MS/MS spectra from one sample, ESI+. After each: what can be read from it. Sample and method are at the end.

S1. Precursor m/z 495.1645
strong (>30%): 423.1228 [C27H19O5+] 424.1261
medium (5-30%): 251.0707 [C16H11O3+] 371.1281 [C24H19O4+] 395.1292 [C26H19O4+] 413.1381 [C26H21O5+] 414.1410 441.1334 [C27H21O6+] 459.1434 [C27H23O7+]
weak (<5%): 252.0768 253.0850 353.1188 [C24H17O3+] 354.1205 367.1309 368.1375 372.1322 377.1180 381.1135 385.1438 387.0980 396.1297 405.1116 [C27H17O4+] 415.1440 425.1288 431.1485 442.1361 460.1474 492.2612
Result: Ion formula probably C27H27O9+. Retention 3.9 min.

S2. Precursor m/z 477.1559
strong (>30%): 423.1238 [C27H19O5+] 424.1245
medium (5-30%): 251.0702 [C16H11O3+] 311.1424 [C23H19O+] 367.1355 [C25H19O3+] 371.1191 381.1143 [C25H17O4+] 395.1247 396.1295 405.1238 413.1384 [C26H21O5+] 414.1429 425.1318 441.1346 [C27H21O6+]
weak (<5%): 119.0825 120.0820 161.0613 171.1022 [C9H15O3+] 269.0820 [C16H13O4+] 271.0956 325.1245 [C23H17O2+] 333.0696 385.1400 387.1044 401.0951 413.1023 [C25H17O6+] 442.1404 475.2712
Result: C27H25O8+; most likely C27H24O8 as [M+H]+. No structure assigned. Retention 3.9 min.

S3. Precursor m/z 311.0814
strong (>30%): 108.0449 [C6H6NO+] 156.0116 [C6H6NO2S+ from *S(=O)(=O)c1ccc(N)cc1] 156.0771 [C6H10N3O2+ from *Nc1cc(OC)nc(OC)n1]
medium (5-30%): 92.0502 [C6H6N+ from *c1ccc(N)cc1] 154.0617 [C6H8N3O2+ from *Nc1cc(OC)nc(OC)n1] 155.0687 157.0800 173.0592 218.0229 [C6H8N3O4S+ from *S(=O)(=O)Nc1cc(OC)nc(OC)n1] 230.0803 245.1037 [C12H13N4O2+] 311.0807 [C12H15N4O4S+ precursor]
weak (<5%): 65.0402 93.0549 109.0478 110.0608 126.0665 127.0506 141.0536 157.0147 157.0497 158.0071 236.0337 246.1067
Result: Likely Sulfadimethoxine, COc1cc(NS(=O)(=O)c2ccc(N)cc2)nc(OC)n1 (C12H14N4O4S, [M+H]+). Retention 3.9 min.
Structure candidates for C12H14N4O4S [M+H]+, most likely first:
- Sulfadimethoxine, COc1cc(NS(=O)(=O)c2ccc(N)cc2)nc(OC)n1 (79%)
- sulphamoprine, COc1cc(OC)nc(NS(=O)(=O)c2ccc(N)cc2)n1 (9%)
- Sulfadoxine, COc1ncnc(NS(=O)(=O)c2ccc(N)cc2)c1OC (5%)
- not listed (7%)

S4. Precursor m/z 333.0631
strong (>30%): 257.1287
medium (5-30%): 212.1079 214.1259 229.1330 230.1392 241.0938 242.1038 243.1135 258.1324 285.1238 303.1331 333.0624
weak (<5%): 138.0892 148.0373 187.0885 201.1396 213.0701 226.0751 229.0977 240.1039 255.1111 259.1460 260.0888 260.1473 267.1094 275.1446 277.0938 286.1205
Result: Composition C12H14N4NaO4S+; not identified further. Another ion of the same compound would help confirm this. Much of the strong signal is not assigned to this ion. Retention 3.9 min.

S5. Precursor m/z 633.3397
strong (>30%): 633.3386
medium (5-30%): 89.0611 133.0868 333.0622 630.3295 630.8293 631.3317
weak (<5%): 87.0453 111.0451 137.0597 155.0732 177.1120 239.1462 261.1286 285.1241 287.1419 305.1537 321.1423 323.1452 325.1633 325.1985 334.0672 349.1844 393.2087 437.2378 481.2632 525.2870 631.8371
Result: Low-mass fragments fit 133.0868 C6H13O3+, 111.0451 C6H7O2+, 89.0611 C4H9O2+, 87.0453 C4H7O2+. Retention 3.9 min.

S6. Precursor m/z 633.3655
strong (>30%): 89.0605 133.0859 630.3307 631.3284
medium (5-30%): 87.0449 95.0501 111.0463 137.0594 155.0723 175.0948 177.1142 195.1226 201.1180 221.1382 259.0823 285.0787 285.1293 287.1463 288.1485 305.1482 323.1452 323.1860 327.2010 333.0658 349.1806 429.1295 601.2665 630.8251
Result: Low-mass fragments fit 95.0501 C6H7O+, 89.0605 C4H9O2+, 87.0449 C4H7O2+. Retention 4.0 min.

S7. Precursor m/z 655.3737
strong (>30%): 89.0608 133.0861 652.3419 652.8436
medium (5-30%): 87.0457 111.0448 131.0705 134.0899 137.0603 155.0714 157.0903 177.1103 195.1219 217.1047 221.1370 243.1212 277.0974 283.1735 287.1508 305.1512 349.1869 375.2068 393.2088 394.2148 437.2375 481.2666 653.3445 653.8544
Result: Low-mass fragments fit 155.0714 C8H11O3+, 111.0448 C6H7O2+, 89.0608 C4H9O2+. Retention 4.0 min.

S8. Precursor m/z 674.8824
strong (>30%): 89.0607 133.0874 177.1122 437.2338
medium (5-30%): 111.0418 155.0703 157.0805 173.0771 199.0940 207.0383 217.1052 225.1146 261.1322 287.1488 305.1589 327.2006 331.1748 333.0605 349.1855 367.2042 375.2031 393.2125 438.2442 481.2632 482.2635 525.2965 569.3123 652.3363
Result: Low-mass fragments fit 133.0874 C6H13O3+, 89.0607 C4H9O2+. Retention 4.0 min.

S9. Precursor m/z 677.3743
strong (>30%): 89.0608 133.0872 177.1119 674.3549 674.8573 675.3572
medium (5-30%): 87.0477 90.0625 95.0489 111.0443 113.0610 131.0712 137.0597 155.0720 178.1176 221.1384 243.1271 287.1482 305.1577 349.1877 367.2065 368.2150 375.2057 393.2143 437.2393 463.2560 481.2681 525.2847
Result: Low-mass fragments fit 155.0720 C8H11O3+, 133.0872 C6H13O3+, 131.0712 C6H11O3+, 113.0610 C6H9O2+, 89.0608 C4H9O2+. Retention 4.0 min.

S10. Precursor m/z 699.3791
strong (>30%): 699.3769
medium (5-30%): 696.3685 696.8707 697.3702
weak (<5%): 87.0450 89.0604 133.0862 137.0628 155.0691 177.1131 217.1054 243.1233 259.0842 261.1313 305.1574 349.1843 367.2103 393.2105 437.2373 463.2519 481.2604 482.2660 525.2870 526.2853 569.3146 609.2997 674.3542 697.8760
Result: Low-mass fragments fit 89.0604 C4H9O2+, 87.0450 C4H7O2+. Retention 4.0 min.

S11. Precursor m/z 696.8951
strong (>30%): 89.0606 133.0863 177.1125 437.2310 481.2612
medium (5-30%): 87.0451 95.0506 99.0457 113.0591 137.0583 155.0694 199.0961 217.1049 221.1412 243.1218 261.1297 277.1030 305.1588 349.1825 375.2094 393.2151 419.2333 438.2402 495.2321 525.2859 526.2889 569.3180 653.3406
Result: Low-mass fragments fit 89.0606 C4H9O2+, 87.0451 C4H7O2+. Retention 4.0 min.

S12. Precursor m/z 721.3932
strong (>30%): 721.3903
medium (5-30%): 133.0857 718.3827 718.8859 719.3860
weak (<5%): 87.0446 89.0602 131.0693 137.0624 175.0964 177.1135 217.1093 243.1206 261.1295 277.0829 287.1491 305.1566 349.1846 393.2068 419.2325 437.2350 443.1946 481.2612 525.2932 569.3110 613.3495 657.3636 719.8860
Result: Low-mass fragments fit 89.0602 C4H9O2+, 87.0446 C4H7O2+. Retention 4.0 min.

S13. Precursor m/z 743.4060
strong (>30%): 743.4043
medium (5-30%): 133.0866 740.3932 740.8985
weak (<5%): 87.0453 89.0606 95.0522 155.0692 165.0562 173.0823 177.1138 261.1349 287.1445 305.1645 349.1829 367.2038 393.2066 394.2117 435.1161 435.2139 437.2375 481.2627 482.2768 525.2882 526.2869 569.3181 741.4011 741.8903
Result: Low-mass fragments fit 89.0606 C4H9O2+, 87.0453 C4H7O2+. Retention 4.1 min.

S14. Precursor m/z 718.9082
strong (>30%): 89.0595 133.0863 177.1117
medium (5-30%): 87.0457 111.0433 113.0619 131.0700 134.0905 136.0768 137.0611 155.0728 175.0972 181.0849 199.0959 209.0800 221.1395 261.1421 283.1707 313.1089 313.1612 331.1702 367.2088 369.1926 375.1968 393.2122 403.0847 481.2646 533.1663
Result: Low-mass fragments fit 136.0768 C8H10NO+, 89.0595 C4H9O2+. Retention 4.1 min.

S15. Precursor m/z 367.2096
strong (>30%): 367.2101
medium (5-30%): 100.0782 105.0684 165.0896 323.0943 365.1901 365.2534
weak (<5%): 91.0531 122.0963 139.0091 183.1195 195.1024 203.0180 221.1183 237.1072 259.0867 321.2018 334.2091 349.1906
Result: Ion formula probably C18H32NaO6+. A better scan would help confirm this. Retention 4.1 min.

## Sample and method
Source: Rhinoceros unicornis
Instrument: maXis
Study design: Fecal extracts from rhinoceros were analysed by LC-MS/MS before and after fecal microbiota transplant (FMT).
Extract: methanol
Material: feces
Method: maXis C18 UHPLC positive
Dataset: SD Zoo - Rhino FMT - Maxis
Keywords: Rhino, fecal
Accession: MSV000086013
